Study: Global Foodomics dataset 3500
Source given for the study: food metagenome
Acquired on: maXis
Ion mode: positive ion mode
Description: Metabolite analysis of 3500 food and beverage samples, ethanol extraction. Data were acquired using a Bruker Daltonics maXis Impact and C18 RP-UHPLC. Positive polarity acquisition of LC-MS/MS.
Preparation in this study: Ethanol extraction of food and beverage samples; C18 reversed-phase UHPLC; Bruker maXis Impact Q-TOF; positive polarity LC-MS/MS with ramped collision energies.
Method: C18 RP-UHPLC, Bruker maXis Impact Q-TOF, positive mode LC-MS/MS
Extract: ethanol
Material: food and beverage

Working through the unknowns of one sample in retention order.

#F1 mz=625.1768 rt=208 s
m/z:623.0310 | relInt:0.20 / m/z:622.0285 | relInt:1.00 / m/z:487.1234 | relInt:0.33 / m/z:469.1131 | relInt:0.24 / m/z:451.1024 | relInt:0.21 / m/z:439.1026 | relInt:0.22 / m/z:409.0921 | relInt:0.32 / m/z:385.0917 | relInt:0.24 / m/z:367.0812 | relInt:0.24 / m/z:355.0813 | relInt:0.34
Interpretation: The ion is C28H33O16+. Some main peaks are unassigned, so the spectrum may be mixed.

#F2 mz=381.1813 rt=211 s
m/z:381.1818 | relInt:0.08 | id:C22H25N2O4+ (precursor) / m/z:193.0498 | relInt:0.21 | id:C10H9O4+ / m/z:169.0968 | relInt:0.25 | id:C8H13N2O2+ / m/z:153.0747 | relInt:0.05 / m/z:152.0715 | relInt:0.51 | id:C8H10NO2+ / m/z:147.0436 | relInt:0.18 | id:C9H7O2+ / m/z:110.0244 | relInt:1.00 | id:C5H4NO2+
Interpretation: C22H25N2O4+; most likely C22H24N2O4 as [M+H]+. No structure assigned.

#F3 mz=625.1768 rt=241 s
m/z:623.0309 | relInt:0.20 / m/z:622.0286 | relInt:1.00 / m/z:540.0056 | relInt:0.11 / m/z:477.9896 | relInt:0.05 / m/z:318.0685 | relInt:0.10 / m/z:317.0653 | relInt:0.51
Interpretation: The ion is C28H33O16+. Some main peaks are unassigned, so the spectrum may be mixed.

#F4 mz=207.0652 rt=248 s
m/z:207.0661 | relInt:0.45 | id:C11H11O4+ (precursor) / m/z:192.0404 | relInt:0.36 / m/z:191.0336 | relInt:1.00 | id:C10H7O4+ (loss of CH4) / m/z:177.0196 | relInt:0.30 / m/z:163.0384 | relInt:0.64 | id:C9H7O3+ (loss of C2H4O) / m/z:162.0320 | relInt:0.25 | id:C9H6O3+• / m/z:151.0763 | relInt:0.91 | id:C9H11O2+ (loss of C2O2) / m/z:148.0512 | relInt:0.24 | id:C9H8O2+• / m/z:146.0355 | relInt:0.32 | id:C9H6O2+• / m/z:107.0492 | relInt:0.26 | id:C7H7O+
Interpretation: The ion is C11H11O4+. Likely class: Cinnamic acids and derivatives. This scan alone may not settle the call.

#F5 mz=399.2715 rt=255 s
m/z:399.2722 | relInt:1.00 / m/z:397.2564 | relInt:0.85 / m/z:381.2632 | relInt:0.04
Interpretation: Ion formula probably C20H40NaO6+. This scan alone may not settle the call.

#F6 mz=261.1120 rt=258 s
m/z:190.0580 | relInt:0.08 / m/z:189.0544 | relInt:0.97 | id:C11H9O3+ (loss of C4H8O) / m/z:161.0598 | relInt:0.06 | id:C10H9O2+ / m/z:159.0444 | relInt:0.11 | id:C10H7O2+ / m/z:132.0528 | relInt:0.08 / m/z:131.0493 | relInt:1.00 | id:C9H7O+ / m/z:103.0549 | relInt:0.08 | id:C8H7+
Interpretation: [M+H]+ of C15H16O4; a weak lead is Isomeranzin, COc1ccc2ccc(=O)oc2c1CC(=O)C(C)C or something close to it. Likely class: Coumarins and derivatives.
Chance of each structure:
- Meranzin, COc1ccc2ccc(=O)oc2c1CC(O)C(C)(C)O as [M+H-H2O]+, p=0.13
- Isomeranzin, COc1ccc2ccc(=O)oc2c1CC(=O)C(C)C as [M+H]+, p=0.09
- Meranzin, COc1ccc2ccc(=O)oc2c1CC1OC1(C)C as [M+H]+, p=0.08
- not listed, p=0.70

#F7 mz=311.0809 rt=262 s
m/z:311.0807 | relInt:0.23 | id:C12H15N4O4S+ (precursor) / m/z:245.1030 | relInt:0.12 | id:C12H13N4O2+ (loss of H2O2S) / m/z:218.0224 | relInt:0.08 | id:C6H8N3O4S+ (piece *S(=O)(=O)Nc1cc(OC)nc(OC)n1) / m/z:173.0586 | relInt:0.07 / m/z:156.0768 | relInt:1.00 | id:C6H10N3O2+ (piece *Nc1cc(OC)nc(OC)n1) / m/z:156.0117 | relInt:0.40 | id:C6H6NO2S+ (piece *S(=O)(=O)c1ccc(N)cc1) / m/z:155.0686 | relInt:0.08 / m/z:154.0618 | relInt:0.10 | id:C6H8N3O2+ (piece *Nc1cc(OC)nc(OC)n1) / m/z:108.0450 | relInt:0.33 | id:C6H6NO+ / m/z:92.0508 | relInt:0.15
Interpretation: Likely Sulfadimethoxine, COc1cc(NS(=O)(=O)c2ccc(N)cc2)nc(OC)n1 (C12H14N4O4S, [M+H]+). Likely class: Benzene and substituted derivatives.
Chance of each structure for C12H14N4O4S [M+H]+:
- Sulfadimethoxine, COc1cc(NS(=O)(=O)c2ccc(N)cc2)nc(OC)n1, p=0.79
- sulphamoprine, COc1cc(OC)nc(NS(=O)(=O)c2ccc(N)cc2)n1, p=0.09
- Sulfadoxine, COc1ncnc(NS(=O)(=O)c2ccc(N)cc2)c1OC, p=0.05
- not listed, p=0.07

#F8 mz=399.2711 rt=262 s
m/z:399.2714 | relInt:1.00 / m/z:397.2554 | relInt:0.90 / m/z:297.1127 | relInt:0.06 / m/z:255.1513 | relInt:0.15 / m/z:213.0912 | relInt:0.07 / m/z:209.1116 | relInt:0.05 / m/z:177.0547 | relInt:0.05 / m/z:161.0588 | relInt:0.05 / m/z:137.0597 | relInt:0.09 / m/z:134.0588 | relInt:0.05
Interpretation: Ion formula probably C20H40NaO6+. This scan alone may not settle the call.

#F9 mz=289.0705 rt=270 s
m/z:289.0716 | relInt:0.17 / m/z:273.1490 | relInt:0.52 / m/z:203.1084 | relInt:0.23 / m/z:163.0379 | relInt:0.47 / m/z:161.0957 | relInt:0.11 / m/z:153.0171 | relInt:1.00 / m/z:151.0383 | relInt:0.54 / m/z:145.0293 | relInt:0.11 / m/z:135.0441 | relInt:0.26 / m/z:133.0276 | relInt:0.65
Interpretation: The ion is C15H13O6+.

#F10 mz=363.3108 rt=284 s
m/z:291.2690 | relInt:0.49 | id:C20H35O+ (loss of H8O4) / m/z:149.1331 | relInt:1.00 | id:C11H17+ / m/z:147.1160 | relInt:0.52 / m/z:137.1333 | relInt:0.93 | id:C10H17+ / m/z:135.1170 | relInt:0.62 | id:C10H15+ / m/z:123.1180 | relInt:0.95 / m/z:109.1014 | relInt:0.73 | id:C8H13+ / m/z:107.0855 | relInt:0.53 | id:C8H11+ / m/z:95.0864 | relInt:0.66 | id:C7H11+ / m/z:81.0713 | relInt:0.57
Interpretation: Ion formula probably C20H43O5+.

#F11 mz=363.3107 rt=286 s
m/z:149.1332 | relInt:0.77 | id:C11H17+ / m/z:147.1172 | relInt:0.36 | id:C11H15+ / m/z:137.1336 | relInt:0.76 | id:C10H17+ / m/z:135.1170 | relInt:0.59 | id:C10H15+ / m/z:123.1174 | relInt:1.00 | id:C9H15+ / m/z:121.1021 | relInt:0.57 | id:C9H13+ / m/z:109.1016 | relInt:0.77 | id:C8H13+ / m/z:107.0861 | relInt:0.52 | id:C8H11+ / m/z:95.0867 | relInt:0.78 / m/z:81.0717 | relInt:0.55
Interpretation: Ion formula probably C20H43O5+.

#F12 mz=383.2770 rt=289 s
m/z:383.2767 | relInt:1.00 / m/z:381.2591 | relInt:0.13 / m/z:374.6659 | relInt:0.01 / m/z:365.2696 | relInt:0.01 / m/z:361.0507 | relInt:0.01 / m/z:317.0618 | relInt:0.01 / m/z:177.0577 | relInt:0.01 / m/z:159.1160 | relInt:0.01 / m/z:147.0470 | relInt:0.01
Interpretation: The ion is C20H40NaO5+. Another ion of the same compound would help confirm this.

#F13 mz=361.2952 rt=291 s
m/z:149.1324 | relInt:0.47 | id:C11H17+ / m/z:137.1322 | relInt:0.46 | id:C10H17+ / m/z:135.1169 | relInt:0.70 | id:C10H15+ / m/z:123.1171 | relInt:0.75 | id:C9H15+ / m/z:121.1016 | relInt:1.00 | id:C9H13+ / m/z:109.1018 | relInt:0.91 | id:C8H13+ / m/z:107.0864 | relInt:0.72 | id:C8H11+ / m/z:95.0866 | relInt:0.80 | id:C7H11+ / m/z:93.0703 | relInt:0.48 | id:C7H9+ / m/z:81.0713 | relInt:0.48
Interpretation: C20H41O5+; most likely C20H40O5 as [M+H]+. No structure assigned.

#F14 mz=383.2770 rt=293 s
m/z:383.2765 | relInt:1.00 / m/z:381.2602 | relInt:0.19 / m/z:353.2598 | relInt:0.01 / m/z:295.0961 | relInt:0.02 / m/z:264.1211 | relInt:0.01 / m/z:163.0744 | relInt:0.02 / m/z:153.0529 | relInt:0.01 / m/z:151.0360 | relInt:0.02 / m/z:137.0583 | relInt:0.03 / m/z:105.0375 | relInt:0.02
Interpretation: The ion is C20H40NaO5+. Another ion of the same compound would help confirm this.

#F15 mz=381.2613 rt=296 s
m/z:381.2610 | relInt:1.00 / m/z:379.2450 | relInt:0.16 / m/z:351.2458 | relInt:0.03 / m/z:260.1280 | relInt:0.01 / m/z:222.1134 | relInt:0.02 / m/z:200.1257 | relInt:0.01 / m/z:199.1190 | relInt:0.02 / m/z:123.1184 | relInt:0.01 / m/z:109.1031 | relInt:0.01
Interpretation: Not annotated.

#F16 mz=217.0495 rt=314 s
m/z:217.0491 | relInt:0.16 | id:C12H9O4+ (precursor) / m/z:203.0289 | relInt:0.09 / m/z:202.0258 | relInt:1.00 | id:C11H6O4+• / m/z:174.0311 | relInt:0.36 | id:C10H6O3+• / m/z:146.0361 | relInt:0.09 / m/z:118.0422 | relInt:0.06
Interpretation: Likely Bergapten, COc1c2ccoc2cc2oc(=O)ccc12 or a close isomer (C12H8O4, [M+H]+).
Chance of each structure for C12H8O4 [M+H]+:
- Bergapten, COc1c2ccoc2cc2oc(=O)ccc12, p=0.46
- methoxsalen, COc1c2occc2cc2ccc(=O)oc12, p=0.06
- 4-methoxyfuro[2,3-f]chromen-7-one, COc1cc2oc(=O)ccc2c2occc12, p=0.06
- not listed, p=0.42

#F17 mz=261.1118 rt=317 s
m/z:217.0130 | relInt:0.08 / m/z:190.0586 | relInt:0.12 / m/z:189.0540 | relInt:0.96 | id:C11H9O3+ (loss of C4H8O) / m/z:177.0526 | relInt:0.04 / m/z:161.0603 | relInt:0.07 | id:C10H9O2+ / m/z:159.0454 | relInt:0.11 / m/z:139.0415 | relInt:0.06 / m/z:132.0521 | relInt:0.13 / m/z:131.0492 | relInt:1.00 | id:C9H7O+ / m/z:103.0536 | relInt:0.15 | id:C8H7+
Interpretation: [M+H]+ of C15H16O4; a weak lead is Isomeranzin, COc1ccc2ccc(=O)oc2c1CC(=O)C(C)C or something close to it. Likely class: Coumarins and derivatives.
Chance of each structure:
- Meranzin, COc1ccc2ccc(=O)oc2c1CC(O)C(C)(C)O as [M+H-H2O]+, p=0.13
- Isomeranzin, COc1ccc2ccc(=O)oc2c1CC(=O)C(C)C as [M+H]+, p=0.09
- Meranzin, COc1ccc2ccc(=O)oc2c1CC1OC1(C)C as [M+H]+, p=0.08
- not listed, p=0.70

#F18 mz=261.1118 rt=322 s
m/z:190.0587 | relInt:0.10 / m/z:189.0545 | relInt:1.00 | id:C11H9O3+ (loss of C4H8O) / m/z:161.0595 | relInt:0.06 | id:C10H9O2+ / m/z:159.0439 | relInt:0.12 | id:C10H7O2+ / m/z:132.0527 | relInt:0.08 / m/z:131.0493 | relInt:0.96 | id:C9H7O+ / m/z:103.0558 | relInt:0.08
Interpretation: [M+H]+ of C15H16O4; a weak lead is Isomeranzin, COc1ccc2ccc(=O)oc2c1CC(=O)C(C)C or something close to it.
Chance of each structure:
- Meranzin, COc1ccc2ccc(=O)oc2c1CC(O)C(C)(C)O as [M+H-H2O]+, p=0.13
- Isomeranzin, COc1ccc2ccc(=O)oc2c1CC(=O)C(C)C as [M+H]+, p=0.09
- Meranzin, COc1ccc2ccc(=O)oc2c1CC1OC1(C)C as [M+H]+, p=0.08
- not listed, p=0.70

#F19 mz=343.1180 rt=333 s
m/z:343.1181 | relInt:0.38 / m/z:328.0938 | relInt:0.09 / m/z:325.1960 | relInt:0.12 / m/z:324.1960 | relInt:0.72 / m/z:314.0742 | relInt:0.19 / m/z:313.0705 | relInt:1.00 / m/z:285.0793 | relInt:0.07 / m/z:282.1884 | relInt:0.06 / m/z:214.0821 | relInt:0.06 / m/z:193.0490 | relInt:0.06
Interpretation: [M+H]+ of C19H18O6; a weak lead is 6-Demethoxytangeretin, COc1ccc(-c2cc(=O)c3c(OC)cc(OC)c(OC)c3o2)cc1 or something close to it.

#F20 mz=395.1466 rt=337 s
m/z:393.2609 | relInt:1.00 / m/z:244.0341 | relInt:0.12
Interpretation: C21H24NaO6+; most likely C21H24O6 as [M+Na]+. No structure assigned. Some main peaks are unassigned, so the spectrum may be mixed.

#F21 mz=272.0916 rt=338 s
m/z:272.0915 | relInt:0.98 | id:C15H14NO4+ (precursor) / m/z:258.0708 | relInt:0.17 / m/z:257.0678 | relInt:1.00 | id:C14H11NO4+• / m/z:244.0990 | relInt:0.05 / m/z:230.0756 | relInt:0.05 / m/z:229.0753 | relInt:0.23 / m/z:214.0499 | relInt:0.09 | id:C12H8NO3+ (loss of C3H6O) / m/z:200.0708 | relInt:0.04 | id:C12H10NO2+ (loss of C3H4O2)
Interpretation: C15H14NO4+; most likely C15H13NO4 as [M+H]+. No structure assigned. This scan alone may not settle the call.
Chance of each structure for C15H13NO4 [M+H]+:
- 6,8-dimethoxy-3-methyl-9H-carbazole-1,4-dione, COc1cc(OC)c2[nH]c3c(c2c1)C(=O)C(C)=CC3=O, p=0.09
- 5,7-dimethoxy-3-methyl-9H-carbazole-1,4-dione, COc1cc(OC)c2c3c([nH]c2c1)C(=O)C=C(C)C3=O, p=0.07
- 3,6-dimethoxy-2-methyl-9H-carbazole-1,4-dione, COC1=C(C)C(=O)c2[nH]c3ccc(OC)cc3c2C1=O, p=0.03
- 8-hydroxy-3,7-dimethoxy-4-methylindeno[1,2-b]pyridin-5-one, COc1cc2c(cc1O)-c1ncc(OC)c(C)c1C2=O, p=0.03
- not listed, p=0.78

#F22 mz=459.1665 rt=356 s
m/z:369.1702 | relInt:0.31 | id:C23H21N4O+ (loss of C2H2O4) / m/z:271.1070 | relInt:0.48 / m/z:244.1154 | relInt:0.23 / m/z:243.1129 | relInt:1.00 | id:C14H15N2O2+ / m/z:241.0598 | relInt:0.14 / m/z:225.1014 | relInt:0.14 / m/z:213.1033 | relInt:0.39 | id:C13H13N2O+ / m/z:199.1221 | relInt:0.16 / m/z:185.1073 | relInt:0.49 | id:C12H13N2+ / m/z:183.0923 | relInt:0.33 | id:C12H11N2+
Interpretation: C25H23N4O5+; most likely C25H22N4O5 as [M+H]+. No structure assigned.
Chance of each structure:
- CC(=O)c1nc2ccccc2c(=O)n1C1CC2(OC1=O)c1ccccc1N1C(=O)C(C)(C)NC12 as [M+H]+, p=0.16
- CC(=O)c1nc2ccccc2c(=O)n1C(CC1(O)c2ccccc2N2C(=O)C(C)(C)NC21)C(=O)O as [M+H-H2O]+, p=0.05
- not listed, p=0.79

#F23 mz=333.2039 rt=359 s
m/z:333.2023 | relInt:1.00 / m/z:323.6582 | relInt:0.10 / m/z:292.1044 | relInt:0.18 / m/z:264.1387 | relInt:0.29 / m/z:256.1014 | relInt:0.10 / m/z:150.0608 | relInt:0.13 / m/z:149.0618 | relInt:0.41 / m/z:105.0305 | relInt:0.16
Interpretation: Ion formula probably C18H30NaO4+. This scan alone may not settle the call.

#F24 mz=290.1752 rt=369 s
m/z:272.1639 | relInt:0.16 | id:C17H22NO2+ (loss of H2O) / m/z:255.1584 | relInt:0.12 / m/z:254.1541 | relInt:0.74 | id:C17H20NO+ (loss of 2 H2O) / m/z:238.1242 | relInt:0.04 / m/z:226.1234 | relInt:0.05 | id:C15H16NO+ (loss of C2H8O2) / m/z:224.1075 | relInt:0.06 | id:C15H14NO+ (loss of C2H10O2) / m/z:217.1057 | relInt:0.08 / m/z:216.1020 | relInt:0.69 | id:C13H14NO2+ (loss of C4H10O) / m/z:199.0955 | relInt:0.13 / m/z:198.0912 | relInt:1.00
Interpretation: The ion is C17H24NO3+.

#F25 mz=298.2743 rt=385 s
m/z:281.2677 | relInt:0.14 / m/z:280.2634 | relInt:1.00 | id:C18H34NO+ (loss of H2O) / m/z:262.2519 | relInt:0.18 / m/z:250.2536 | relInt:0.27 | id:C17H32N+ (loss of CH4O2) / m/z:107.0868 | relInt:0.11 / m/z:95.0861 | relInt:0.10 | id:C7H11+ / m/z:93.0713 | relInt:0.07 / m/z:91.0538 | relInt:0.06 | id:C7H7+ / m/z:82.0664 | relInt:0.07 / m/z:81.0713 | relInt:0.12
Interpretation: Tentatively the lipid SPB 18:2;O2 (C18H35NO2, [M+H]+).

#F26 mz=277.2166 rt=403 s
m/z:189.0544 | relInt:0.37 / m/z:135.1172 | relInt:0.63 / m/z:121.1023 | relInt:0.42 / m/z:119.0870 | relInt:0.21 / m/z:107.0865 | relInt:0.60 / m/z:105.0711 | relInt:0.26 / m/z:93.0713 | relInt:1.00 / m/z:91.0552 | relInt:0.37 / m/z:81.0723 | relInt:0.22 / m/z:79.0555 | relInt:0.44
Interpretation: The ion is C18H29O2+. This scan alone may not settle the call.

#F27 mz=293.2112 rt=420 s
m/z:275.2021 | relInt:0.25 / m/z:149.0959 | relInt:1.00 | id:C10H13O+ / m/z:145.1010 | relInt:0.22 | id:C11H13+ / m/z:119.0872 | relInt:0.31 / m/z:107.0856 | relInt:0.46 | id:C8H11+ / m/z:107.0499 | relInt:0.60 | id:C7H7O+ / m/z:105.0724 | relInt:0.25 / m/z:93.0711 | relInt:0.37 / m/z:91.0566 | relInt:0.25 / m/z:79.0560 | relInt:0.42
Interpretation: The ion is C18H29O3+. This scan alone may not settle the call.

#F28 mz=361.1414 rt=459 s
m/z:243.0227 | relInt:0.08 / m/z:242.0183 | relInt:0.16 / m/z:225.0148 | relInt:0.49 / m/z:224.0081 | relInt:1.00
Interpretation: [M+Na]+ of C21H22O4; a weak lead is 8-geranyloxypsoralen, CC(C)=CCCC(C)=CCOc1c2occc2cc2ccc(=O)oc12 or something close to it. Likely class: Coumarins and derivatives. Another ion of the same compound would help confirm this.

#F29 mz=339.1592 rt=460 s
m/z:243.0644 | relInt:0.05 / m/z:204.0373 | relInt:0.10 / m/z:203.0337 | relInt:1.00 | id:C11H7O4+ / m/z:185.0237 | relInt:0.04 / m/z:175.0391 | relInt:0.08 | id:C10H7O3+ / m/z:157.0289 | relInt:0.04 / m/z:147.0440 | relInt:0.16 | id:C9H7O2+ / m/z:137.1325 | relInt:0.15 | id:C10H17+ / m/z:95.0866 | relInt:0.13 | id:C7H11+ / m/z:81.0716 | relInt:0.05
Interpretation: Likely 8-geranyloxypsoralen, CC(C)=CCCC(C)=CCOc1c2occc2cc2ccc(=O)oc12 or a close isomer (C21H22O4, [M+H]+). Likely class: Coumarins and derivatives.
Chance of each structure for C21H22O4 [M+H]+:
- 8-geranyloxypsoralen, CC(C)=CCCC(C)=CCOc1c2occc2cc2ccc(=O)oc12, p=0.26
- CC1=C(COc2c3occc3cc3ccc(=O)oc23)CC(C)(C)CC1, p=0.08
- not listed, p=0.66

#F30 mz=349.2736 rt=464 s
m/z:349.2744 | relInt:0.29 | id:C22H37O3+ (precursor) / m/z:347.2548 | relInt:0.10 / m/z:293.2111 | relInt:0.07 | id:C18H29O3+ (loss of C4H8) / m/z:180.1483 | relInt:0.15 / m/z:179.1434 | relInt:1.00 | id:C12H19O+ / m/z:135.0804 | relInt:0.04 | id:C9H11O+ / m/z:123.0800 | relInt:0.12 | id:C8H11O+
Interpretation: [M+H]+ of C22H36O3; a weak lead is 12,15-Epoxy-13,14-dimethyleicosa-10,12,14-trienoic acid, CCCCCc1oc(C=CCCCCCCCCC(=O)O)c(C)c1C or something close to it.
Chance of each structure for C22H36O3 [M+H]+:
- 12,15-Epoxy-13,14-dimethyleicosa-10,12,14-trienoic acid, CCCCCc1oc(C=CCCCCCCCCC(=O)O)c(C)c1C, p=0.36
- 10-(4-octylfuran-3-yl)dec-8-enoic acid, CCCCCCCCc1cocc1CC=CCCCCCCC(=O)O, p=0.04
- not listed, p=0.60

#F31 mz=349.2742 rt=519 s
m/z:349.2737 | relInt:0.27 | id:C22H37O3+ (precursor) / m/z:180.1473 | relInt:0.12 / m/z:179.1437 | relInt:1.00 | id:C12H19O+ / m/z:123.0777 | relInt:0.07 / m/z:109.0640 | relInt:0.05 | id:C7H9O+
Interpretation: [M+H]+ of C22H36O3; a weak lead is 12,15-Epoxy-13,14-dimethyleicosa-10,12,14-trienoic acid, CCCCCc1oc(C=CCCCCCCCCC(=O)O)c(C)c1C or something close to it.
Chance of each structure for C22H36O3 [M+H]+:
- 12,15-Epoxy-13,14-dimethyleicosa-10,12,14-trienoic acid, CCCCCc1oc(C=CCCCCCCCCC(=O)O)c(C)c1C, p=0.32
- 10-(4-octylfuran-3-yl)dec-8-enoic acid, CCCCCCCCc1cocc1CC=CCCCCCCC(=O)O, p=0.04
- not listed, p=0.64

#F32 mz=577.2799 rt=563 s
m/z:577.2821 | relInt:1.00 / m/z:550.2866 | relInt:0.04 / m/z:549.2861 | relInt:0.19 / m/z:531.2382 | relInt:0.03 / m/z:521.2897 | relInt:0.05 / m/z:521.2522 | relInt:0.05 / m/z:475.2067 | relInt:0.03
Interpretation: Neutral losses: CO to 549.2861, C2H6O to 531.2382. Ranked ion formulas (unconfirmed): C34H41O8+ 0.59. If C34H41O8+: fragments: 549.2861 C33H41O7+, 531.2382 C32H35O7+, 521.2897 C32H41O6+, 521.2522 C31H37O7+.

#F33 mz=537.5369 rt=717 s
m/z:300.3098 | relInt:0.05 / m/z:299.3050 | relInt:0.30 / m/z:283.2820 | relInt:0.21 / m/z:282.2796 | relInt:1.00 | id:C18H36NO+ / m/z:281.2958 | relInt:0.17 | id:C18H37N2+
Interpretation: [M+H]+ of C34H68N2O2; a weak lead is N-[2-(hexadecanoylamino)ethyl]hexadecanamide, CCCCCCCCCCCCCCCC(=O)NCCNC(=O)CCCCCCCCCCCCCCC or something close to it. Likely class: Fatty Acyls.
Chance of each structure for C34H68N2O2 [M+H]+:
- N-[2-(hexadecanoylamino)ethyl]hexadecanamide, CCCCCCCCCCCCCCCC(=O)NCCNC(=O)CCCCCCCCCCCCCCC, p=0.68
- not listed, p=0.32

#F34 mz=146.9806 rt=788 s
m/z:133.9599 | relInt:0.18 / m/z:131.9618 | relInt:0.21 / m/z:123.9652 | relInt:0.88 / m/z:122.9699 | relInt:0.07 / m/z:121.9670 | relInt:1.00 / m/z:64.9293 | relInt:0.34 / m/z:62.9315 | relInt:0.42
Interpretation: Likely inorganic or metal-containing ion.

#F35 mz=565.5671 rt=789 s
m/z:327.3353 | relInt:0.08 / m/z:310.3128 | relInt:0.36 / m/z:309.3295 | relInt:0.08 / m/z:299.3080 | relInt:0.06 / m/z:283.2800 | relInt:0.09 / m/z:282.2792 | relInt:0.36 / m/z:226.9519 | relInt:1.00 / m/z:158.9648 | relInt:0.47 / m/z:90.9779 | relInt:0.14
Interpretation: The ion is C36H73N2O2+. This scan alone may not settle the call. Some main peaks are unassigned, so the spectrum may be mixed.
